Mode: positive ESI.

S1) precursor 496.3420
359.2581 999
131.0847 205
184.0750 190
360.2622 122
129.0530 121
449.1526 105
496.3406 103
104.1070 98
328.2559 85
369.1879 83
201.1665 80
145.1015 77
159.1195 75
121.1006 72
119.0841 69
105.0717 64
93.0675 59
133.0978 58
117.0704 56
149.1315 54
Ion formula C24H51NO7P+; adduct and structure open. This scan alone may not settle the call. Retention 6.4 min.
Fragment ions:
  m/z 496.3406 precursor
  m/z 359.2581 C23H35O3+
  m/z 184.0750 C12H10NO+
  m/z 149.1315 C11H17+
  m/z 145.1015 C11H13+
  m/z 131.0847 C10H11+
  m/z 121.1006 C9H13+
  m/z 117.0704 C9H9+
  m/z 104.1070 C5H14NO+

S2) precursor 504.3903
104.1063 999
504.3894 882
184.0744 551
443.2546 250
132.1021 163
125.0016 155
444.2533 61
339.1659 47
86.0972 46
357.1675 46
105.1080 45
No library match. Formula candidates: C27H54NO7+ (score 0.41, explains 52%). Low-mass fragments fit 132.1021 C6H14NO2+, 104.1063 C5H14NO+. Retention 6.9 min.

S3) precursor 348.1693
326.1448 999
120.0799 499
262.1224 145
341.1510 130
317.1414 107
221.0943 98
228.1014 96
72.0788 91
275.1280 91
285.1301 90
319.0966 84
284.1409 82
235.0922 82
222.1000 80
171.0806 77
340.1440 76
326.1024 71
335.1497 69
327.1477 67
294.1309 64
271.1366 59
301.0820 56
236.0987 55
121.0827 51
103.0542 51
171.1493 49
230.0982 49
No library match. No formula scored well. Low-mass fragments fit 120.0799 C8H10N+, 103.0542 C8H7+. Retention 4.8 min.

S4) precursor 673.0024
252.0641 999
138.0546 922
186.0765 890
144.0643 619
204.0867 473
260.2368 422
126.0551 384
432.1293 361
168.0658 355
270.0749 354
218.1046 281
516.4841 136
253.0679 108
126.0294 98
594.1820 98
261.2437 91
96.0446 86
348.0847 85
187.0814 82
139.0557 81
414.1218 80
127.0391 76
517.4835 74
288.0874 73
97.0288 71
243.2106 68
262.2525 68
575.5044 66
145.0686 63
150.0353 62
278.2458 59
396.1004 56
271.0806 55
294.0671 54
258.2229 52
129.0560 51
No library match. No formula scored well. Low-mass fragments fit 168.0658 C8H10NO3+, 144.0643 C6H10NO3+, 127.0391 C6H7O3+, 126.0551 C6H8NO2+, 97.0288 C5H5O2+, 96.0446 C5H6NO+. Retention 8.3 min.

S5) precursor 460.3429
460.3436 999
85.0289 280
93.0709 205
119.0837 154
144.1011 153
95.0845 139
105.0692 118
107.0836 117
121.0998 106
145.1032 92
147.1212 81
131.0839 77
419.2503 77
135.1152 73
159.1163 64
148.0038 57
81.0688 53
Ion formula C28H46NO4+; adduct and structure open. Retention 7.1 min.

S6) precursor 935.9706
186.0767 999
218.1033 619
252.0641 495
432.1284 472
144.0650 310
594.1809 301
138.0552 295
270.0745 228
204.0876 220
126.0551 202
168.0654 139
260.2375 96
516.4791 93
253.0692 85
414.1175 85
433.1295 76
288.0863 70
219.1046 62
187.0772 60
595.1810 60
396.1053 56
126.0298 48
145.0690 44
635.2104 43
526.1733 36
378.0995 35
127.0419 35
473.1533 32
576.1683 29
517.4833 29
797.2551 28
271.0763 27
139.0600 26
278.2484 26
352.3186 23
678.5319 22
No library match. No formula scored well. Low-mass fragments fit 168.0654 C8H10NO3+, 144.0650 C6H10NO3+, 138.0552 C7H8NO2+, 126.0551 C6H8NO2+. Retention 8.4 min.

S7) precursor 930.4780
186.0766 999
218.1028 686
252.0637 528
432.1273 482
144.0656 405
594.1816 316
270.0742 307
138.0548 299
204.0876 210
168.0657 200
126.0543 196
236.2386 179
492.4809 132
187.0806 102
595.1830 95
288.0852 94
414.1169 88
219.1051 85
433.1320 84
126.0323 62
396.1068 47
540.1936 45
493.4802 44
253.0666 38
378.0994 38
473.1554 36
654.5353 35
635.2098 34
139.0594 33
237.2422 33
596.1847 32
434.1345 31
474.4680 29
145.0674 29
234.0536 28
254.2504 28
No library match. No formula scored well. Low-mass fragments fit 168.0657 C8H10NO3+, 144.0656 C6H10NO3+, 138.0548 C7H8NO2+. Retention 8.4 min.

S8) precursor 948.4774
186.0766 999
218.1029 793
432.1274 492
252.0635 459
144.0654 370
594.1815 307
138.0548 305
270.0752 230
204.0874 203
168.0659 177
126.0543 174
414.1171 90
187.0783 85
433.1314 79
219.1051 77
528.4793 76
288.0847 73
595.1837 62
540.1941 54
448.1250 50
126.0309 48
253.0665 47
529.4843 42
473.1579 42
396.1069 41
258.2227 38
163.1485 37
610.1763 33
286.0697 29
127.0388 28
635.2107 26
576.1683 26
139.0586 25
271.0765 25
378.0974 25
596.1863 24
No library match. No formula scored well. Low-mass fragments fit 168.0659 C8H10NO3+, 144.0654 C6H10NO3+, 138.0548 C7H8NO2+. Retention 8.4 min.

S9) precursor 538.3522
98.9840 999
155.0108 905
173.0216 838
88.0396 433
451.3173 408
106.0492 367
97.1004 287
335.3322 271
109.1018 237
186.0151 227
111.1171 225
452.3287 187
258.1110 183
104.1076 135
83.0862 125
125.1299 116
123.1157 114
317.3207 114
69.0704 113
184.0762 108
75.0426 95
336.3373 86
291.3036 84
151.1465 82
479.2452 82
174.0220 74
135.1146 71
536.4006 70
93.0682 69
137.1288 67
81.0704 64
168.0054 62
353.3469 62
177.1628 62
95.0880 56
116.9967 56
Best ion formula, uncertain: C26H53NO8P+. Class: Glycerophospholipids. Retention 7.8 min.
Fragment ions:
  m/z 451.3173 C23H48O6P+ loss of C3H5NO2
  m/z 317.3207 C23H41+
  m/z 291.3036 C21H39+
  m/z 186.0151 C3H9NO6P+
  m/z 184.0762 C12H10NO+
  m/z 177.1628 C13H21+
  m/z 173.0216 C3H10O6P+
  m/z 168.0054 C3H7NO5P+
  m/z 155.0108 C3H8O5P+
  m/z 123.1157 C9H15+
  m/z 111.1171 C8H15+
  m/z 109.1018 C8H13+
  m/z 98.9840 H4O4P+
  m/z 97.1004 C7H13+
  m/z 83.0862 C6H11+
  m/z 81.0704 C6H9+
  m/z 69.0704 C5H9+

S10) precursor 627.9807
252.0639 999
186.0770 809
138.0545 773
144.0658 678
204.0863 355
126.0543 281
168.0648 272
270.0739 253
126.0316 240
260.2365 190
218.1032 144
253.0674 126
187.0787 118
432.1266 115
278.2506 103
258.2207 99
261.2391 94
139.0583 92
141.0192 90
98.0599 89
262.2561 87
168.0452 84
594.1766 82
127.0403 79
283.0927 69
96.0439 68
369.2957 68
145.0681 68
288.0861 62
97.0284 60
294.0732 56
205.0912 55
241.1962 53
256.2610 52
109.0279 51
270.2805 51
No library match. No formula scored well. Low-mass fragments fit 144.0658 C6H10NO3+, 97.0284 C5H5O2+. Retention 8.4 min.

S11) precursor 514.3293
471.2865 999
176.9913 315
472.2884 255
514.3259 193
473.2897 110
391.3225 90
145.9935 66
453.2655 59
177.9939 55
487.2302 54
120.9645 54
Ion formula C25H50NNaO6P+; adduct and structure open. Another ion of the same compound would help confirm this. Retention 7.9 min.

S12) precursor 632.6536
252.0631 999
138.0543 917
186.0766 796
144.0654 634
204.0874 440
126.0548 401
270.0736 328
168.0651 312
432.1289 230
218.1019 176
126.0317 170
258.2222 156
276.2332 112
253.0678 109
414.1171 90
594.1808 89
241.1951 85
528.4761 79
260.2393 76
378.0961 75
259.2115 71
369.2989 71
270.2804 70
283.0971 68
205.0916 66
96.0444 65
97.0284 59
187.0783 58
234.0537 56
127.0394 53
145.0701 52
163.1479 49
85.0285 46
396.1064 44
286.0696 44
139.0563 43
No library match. No formula scored well. Low-mass fragments fit 144.0654 C6H10NO3+, 127.0394 C6H7O3+, 97.0284 C5H5O2+, 96.0444 C5H6NO+. Retention 8.4 min.

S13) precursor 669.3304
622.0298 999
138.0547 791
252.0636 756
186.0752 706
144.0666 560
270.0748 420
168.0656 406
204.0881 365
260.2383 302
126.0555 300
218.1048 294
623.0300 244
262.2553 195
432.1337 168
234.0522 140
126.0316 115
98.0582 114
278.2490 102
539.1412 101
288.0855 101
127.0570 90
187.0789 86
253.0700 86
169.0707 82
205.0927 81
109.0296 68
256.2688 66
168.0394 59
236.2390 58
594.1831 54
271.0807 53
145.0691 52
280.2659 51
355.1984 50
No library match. No formula scored well. Low-mass fragments fit 168.0656 C8H10NO3+, 168.0394 C6H6N3O3+, 126.0555 C6H8NO2+. Retention 8.4 min.

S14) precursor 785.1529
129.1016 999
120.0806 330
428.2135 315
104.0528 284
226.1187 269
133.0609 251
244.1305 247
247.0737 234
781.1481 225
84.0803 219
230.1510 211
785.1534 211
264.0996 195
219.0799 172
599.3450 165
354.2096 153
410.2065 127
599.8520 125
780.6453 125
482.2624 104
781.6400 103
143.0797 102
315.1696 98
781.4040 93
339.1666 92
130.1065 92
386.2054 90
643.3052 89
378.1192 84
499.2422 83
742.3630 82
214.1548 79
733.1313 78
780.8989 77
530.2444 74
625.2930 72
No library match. No formula scored well. Low-mass fragments fit 120.0806 C8H10N+, 84.0803 C5H10N+. Retention 4.7 min.

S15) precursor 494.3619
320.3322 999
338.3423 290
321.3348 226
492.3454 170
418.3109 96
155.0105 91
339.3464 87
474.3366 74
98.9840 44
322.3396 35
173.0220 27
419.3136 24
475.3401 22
Likely the lipid LPE O-20:1 (C25H52NO6P, [M+H]+). Retention 7.9 min.
Fragment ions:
  m/z 338.3423 C22H44NO+
  m/z 320.3322 C22H42N+
  m/z 155.0105 C3H8O5P+
  m/z 98.9840 H4O4P+

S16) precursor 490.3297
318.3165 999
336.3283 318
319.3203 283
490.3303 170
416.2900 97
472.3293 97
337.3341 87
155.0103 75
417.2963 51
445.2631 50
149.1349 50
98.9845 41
Ion C25H49NO6P+, likely [M+H]+ of C25H48NO6P; structure open. Class: Glycerophospholipids. Retention 7.5 min.
Possible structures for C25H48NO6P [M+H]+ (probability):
  6% CCC=CCC=CCC=CCCCCCCCCCCNCCOP(=O)(O)OCC(O)CO (in silico)
  4% CCCCCCCCC=CCCCCCCCCC#COCC(O)COP(=O)(O)OCCN
  90% other
Fragment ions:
  m/z 490.3303 precursor
  m/z 416.2900 C22H43NO4P+ loss of C3H6O2
  m/z 318.3165 C22H40N+
  m/z 155.0103 C3H8O5P+
  m/z 98.9845 H4O4P+

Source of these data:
Source given for the study: food metagenome
Acquired on: maXis
Sample: extract: ethanol-water; method: C18 reverse phase, positive ESI, maXis Impact HD; material: food
Project: GFOP - Food - Plate1-26;28
